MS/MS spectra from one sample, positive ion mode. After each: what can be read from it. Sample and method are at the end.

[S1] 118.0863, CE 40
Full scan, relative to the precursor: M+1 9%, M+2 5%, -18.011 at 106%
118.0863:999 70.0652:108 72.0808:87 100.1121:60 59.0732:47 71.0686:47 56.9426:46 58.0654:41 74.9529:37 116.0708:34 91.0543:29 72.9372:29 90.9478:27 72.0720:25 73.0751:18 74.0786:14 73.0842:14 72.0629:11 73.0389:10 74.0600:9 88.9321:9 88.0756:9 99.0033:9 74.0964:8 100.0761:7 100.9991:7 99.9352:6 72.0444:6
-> The ion is C5H12NO2+. Observed at 192 s.

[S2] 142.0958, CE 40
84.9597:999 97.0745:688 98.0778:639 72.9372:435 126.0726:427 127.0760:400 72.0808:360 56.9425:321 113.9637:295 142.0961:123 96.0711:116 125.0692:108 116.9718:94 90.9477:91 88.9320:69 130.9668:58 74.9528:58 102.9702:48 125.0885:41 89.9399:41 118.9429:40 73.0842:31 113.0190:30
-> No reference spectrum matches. No confident formula. Mass differences fit CH3NO to 97.0745. Small ions: 72.0808 C4H10N+. The spectrum may be mixed. Observed at 190 s.

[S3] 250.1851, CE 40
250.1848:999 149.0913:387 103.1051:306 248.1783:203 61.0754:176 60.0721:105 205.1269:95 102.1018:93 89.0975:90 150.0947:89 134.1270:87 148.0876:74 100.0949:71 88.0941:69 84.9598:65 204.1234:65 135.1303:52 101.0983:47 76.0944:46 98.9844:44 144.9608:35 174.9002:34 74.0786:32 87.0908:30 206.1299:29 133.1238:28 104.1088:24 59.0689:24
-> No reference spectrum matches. No confident formula. Mass differences fit C2H7N to 205.1269. Observed at 190 s.

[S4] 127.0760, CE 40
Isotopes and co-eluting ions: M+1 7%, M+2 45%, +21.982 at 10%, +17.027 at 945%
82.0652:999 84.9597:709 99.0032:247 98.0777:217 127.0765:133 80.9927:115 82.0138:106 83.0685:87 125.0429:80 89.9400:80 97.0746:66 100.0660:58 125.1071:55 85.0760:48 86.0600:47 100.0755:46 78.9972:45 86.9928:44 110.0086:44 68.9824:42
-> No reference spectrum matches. No confident formula. Small ions: 82.0652 C5H8N+. Observed at 190 s.

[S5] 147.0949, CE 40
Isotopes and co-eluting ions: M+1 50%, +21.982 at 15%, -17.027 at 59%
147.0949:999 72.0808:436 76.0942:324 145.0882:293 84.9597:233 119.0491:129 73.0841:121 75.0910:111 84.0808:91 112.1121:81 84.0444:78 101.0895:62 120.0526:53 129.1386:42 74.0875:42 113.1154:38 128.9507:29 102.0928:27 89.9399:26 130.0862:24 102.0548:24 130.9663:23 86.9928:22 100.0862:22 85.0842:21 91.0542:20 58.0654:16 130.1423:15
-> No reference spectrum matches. No confident formula. Mass differences fit CH2O2 to 101.0895. Small ions: 84.0808 C5H10N+, 72.0808 C4H10N+. Commonly read as 84.0808 (lysine or pipecolate immonium), though other structures fit. Observed at 189 s.

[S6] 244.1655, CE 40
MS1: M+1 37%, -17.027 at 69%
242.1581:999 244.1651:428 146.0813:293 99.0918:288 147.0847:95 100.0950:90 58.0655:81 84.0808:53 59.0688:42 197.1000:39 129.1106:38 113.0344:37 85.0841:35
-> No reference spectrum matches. No confident formula. Small ions: 146.0813 C6H12NO3+, 99.0918 C5H11N2+, 84.0808 C5H10N+, 58.0655 C3H8N+. Observed at 191 s.

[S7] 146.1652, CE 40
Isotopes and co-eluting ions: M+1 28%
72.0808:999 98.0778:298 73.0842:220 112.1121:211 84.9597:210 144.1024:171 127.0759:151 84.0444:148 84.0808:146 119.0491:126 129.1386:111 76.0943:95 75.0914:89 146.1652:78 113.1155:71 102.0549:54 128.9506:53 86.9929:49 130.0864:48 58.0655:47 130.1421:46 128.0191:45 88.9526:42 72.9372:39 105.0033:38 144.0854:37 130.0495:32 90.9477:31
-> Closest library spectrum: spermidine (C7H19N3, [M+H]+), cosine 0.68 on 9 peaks; too weak to name it. No confident formula. Mass differences fit NH3 to 129.1386. Small ions: 129.1386 C7H17N2+, 75.0914 C3H11N2+, 72.0808 C4H10N+. Observed at 193 s.

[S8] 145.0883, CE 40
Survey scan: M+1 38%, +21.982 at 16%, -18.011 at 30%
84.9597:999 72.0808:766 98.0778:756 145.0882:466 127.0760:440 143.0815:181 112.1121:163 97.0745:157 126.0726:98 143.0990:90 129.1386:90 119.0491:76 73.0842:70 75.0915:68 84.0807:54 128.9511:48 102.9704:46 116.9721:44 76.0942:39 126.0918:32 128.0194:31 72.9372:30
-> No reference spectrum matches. No confident formula. Observed at 192 s.

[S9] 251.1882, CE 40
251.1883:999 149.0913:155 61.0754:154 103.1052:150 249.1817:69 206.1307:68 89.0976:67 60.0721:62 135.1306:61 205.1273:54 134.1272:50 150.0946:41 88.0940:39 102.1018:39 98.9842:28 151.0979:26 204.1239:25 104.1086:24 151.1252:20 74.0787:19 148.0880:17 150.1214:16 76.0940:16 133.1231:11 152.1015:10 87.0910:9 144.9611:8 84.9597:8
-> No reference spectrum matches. No confident formula. Mass differences fit C2H7N to 206.1307. Small ions: 151.0979 C7H11N4+. Observed at 189 s.

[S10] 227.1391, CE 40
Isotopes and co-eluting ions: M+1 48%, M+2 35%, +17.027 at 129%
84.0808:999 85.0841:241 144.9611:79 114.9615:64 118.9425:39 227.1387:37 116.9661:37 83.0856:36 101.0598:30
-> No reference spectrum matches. No confident formula. Small ions: 84.0808 C5H10N+. Commonly read as 84.0808 (lysine or pipecolate immonium), though other structures fit. Observed at 192 s.

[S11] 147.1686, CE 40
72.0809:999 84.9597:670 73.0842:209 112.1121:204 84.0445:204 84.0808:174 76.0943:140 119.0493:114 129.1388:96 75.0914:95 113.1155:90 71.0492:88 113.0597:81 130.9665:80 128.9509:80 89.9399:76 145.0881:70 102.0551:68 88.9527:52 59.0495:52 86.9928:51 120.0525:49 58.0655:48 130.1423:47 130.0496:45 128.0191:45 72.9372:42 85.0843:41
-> The ion is C7H20N3+. What was isolated is the M+1 isotope of that ion. The spectrum may be mixed. Observed at 193 s.

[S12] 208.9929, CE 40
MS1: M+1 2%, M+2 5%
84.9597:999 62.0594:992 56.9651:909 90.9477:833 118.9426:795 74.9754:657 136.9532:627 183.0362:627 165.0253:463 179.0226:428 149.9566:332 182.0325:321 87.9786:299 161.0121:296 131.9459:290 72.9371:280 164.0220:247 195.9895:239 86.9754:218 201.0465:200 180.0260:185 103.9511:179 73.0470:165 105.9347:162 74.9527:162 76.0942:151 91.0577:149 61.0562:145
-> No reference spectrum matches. No confident formula. Observed at 193 s.

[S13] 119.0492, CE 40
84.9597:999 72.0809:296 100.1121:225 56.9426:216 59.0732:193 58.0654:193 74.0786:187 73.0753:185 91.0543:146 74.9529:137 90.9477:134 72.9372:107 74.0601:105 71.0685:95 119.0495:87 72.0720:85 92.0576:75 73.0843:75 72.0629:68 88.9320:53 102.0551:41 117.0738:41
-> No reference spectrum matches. No confident formula. Small ions: 91.0543 C7H7+, 72.0809 C4H10N+, 58.0654 C3H8N+. The spectrum may be mixed. Observed at 191 s.

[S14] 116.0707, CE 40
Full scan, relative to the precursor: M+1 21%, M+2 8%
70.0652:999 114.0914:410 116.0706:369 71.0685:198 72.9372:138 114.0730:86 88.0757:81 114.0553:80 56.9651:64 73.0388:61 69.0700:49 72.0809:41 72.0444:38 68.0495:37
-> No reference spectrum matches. No confident formula. Mass differences fit CH2O2 to 70.0652. Small ions: 114.0553 C5H8NO2+, 88.0757 C4H10NO+, 70.0652 C4H8N+. Commonly read as 70.0652 (proline immonium), though other structures fit. Observed at 192 s.

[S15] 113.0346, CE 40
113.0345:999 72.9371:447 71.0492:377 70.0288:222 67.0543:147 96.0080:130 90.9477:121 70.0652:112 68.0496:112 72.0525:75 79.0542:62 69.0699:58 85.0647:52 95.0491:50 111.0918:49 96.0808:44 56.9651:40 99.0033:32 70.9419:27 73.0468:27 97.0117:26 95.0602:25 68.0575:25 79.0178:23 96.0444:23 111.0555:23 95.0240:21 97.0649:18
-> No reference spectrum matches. No confident formula. Mass differences fit HNCO to 70.0288. Small ions: 96.0080 C4H2NO2+, 70.0288 C3H4NO+. The spectrum may be mixed. Observed at 193 s.

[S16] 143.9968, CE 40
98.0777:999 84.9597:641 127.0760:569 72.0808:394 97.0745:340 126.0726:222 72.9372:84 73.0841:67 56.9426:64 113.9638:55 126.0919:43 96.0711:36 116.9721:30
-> Likely inorganic or metal-containing ion. This scan alone may not settle the call. Confidence 0.78. The spectrum may be mixed. Observed at 189 s.

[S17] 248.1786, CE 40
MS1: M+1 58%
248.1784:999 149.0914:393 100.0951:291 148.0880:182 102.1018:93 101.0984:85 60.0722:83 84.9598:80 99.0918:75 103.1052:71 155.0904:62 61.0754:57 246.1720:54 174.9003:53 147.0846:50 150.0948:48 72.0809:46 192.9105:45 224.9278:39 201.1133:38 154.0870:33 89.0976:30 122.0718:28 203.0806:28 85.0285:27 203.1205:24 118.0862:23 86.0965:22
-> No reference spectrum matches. No confident formula. Small ions: 99.0918 C5H11N2+, 86.0965 C5H12N+, 72.0809 C4H10N+. Observed at 191 s.

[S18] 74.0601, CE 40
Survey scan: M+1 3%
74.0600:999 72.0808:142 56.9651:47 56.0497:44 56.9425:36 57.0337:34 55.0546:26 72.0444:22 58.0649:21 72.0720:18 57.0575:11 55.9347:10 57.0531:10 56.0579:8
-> C3H8NO+; most likely C3H7NO as [M+H]+. No structure assigned. Observed at 192 s.

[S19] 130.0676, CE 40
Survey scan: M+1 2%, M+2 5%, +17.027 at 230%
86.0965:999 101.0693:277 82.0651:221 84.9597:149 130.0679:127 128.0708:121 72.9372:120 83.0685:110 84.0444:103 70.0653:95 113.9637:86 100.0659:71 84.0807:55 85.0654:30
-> Best ion formula, uncertain: C6H10NO2+. What was isolated is the M+2 isotope of that ion. Observed at 190 s.

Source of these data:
Organism: Caenorhabditis elegans
Extract: Unfractionated
Method: positive mode
Treatment: heat shock
Dataset: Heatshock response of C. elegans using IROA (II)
